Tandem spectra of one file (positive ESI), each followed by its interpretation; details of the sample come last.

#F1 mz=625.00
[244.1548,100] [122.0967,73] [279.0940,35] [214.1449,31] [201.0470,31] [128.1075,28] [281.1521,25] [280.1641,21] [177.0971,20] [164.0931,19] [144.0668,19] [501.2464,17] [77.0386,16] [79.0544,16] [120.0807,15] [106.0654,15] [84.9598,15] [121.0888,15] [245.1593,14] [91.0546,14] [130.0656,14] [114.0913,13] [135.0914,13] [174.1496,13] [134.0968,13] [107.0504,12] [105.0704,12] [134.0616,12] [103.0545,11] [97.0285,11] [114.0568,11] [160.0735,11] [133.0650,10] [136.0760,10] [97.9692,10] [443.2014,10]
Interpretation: Reads as inorganic or metal-containing ion. A better scan would help confirm this. Confidence 0.78. Eluted at 1.9 min.

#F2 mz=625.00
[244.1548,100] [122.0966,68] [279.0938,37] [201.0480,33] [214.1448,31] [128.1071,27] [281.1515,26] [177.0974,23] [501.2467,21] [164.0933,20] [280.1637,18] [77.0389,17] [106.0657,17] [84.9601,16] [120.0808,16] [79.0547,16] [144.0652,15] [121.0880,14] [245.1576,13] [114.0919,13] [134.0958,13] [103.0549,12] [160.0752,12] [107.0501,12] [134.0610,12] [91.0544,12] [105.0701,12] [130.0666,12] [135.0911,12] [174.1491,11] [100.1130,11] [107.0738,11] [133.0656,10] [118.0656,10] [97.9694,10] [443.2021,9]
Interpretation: Reads as inorganic or metal-containing ion. A better scan would help confirm this. Confidence 0.78. Eluted at 1.9 min.

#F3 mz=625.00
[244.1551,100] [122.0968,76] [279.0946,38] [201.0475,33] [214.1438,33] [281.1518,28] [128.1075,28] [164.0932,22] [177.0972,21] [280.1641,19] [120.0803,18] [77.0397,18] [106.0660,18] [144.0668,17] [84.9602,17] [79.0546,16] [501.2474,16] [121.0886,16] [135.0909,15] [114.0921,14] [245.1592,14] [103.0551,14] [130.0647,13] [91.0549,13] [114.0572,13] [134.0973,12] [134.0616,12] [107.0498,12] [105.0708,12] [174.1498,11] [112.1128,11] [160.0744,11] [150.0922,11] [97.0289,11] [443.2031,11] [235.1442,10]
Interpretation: Reads as inorganic or metal-containing ion. A better scan would help confirm this. Confidence 0.78. Eluted at 1.9 min.

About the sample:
Source given for the study: cover crops
Sample: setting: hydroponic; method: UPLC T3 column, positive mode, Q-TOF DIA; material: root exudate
Study: CoverCrop RootExudates LCMS/MS DIA
Tags: cover crops, root exudates
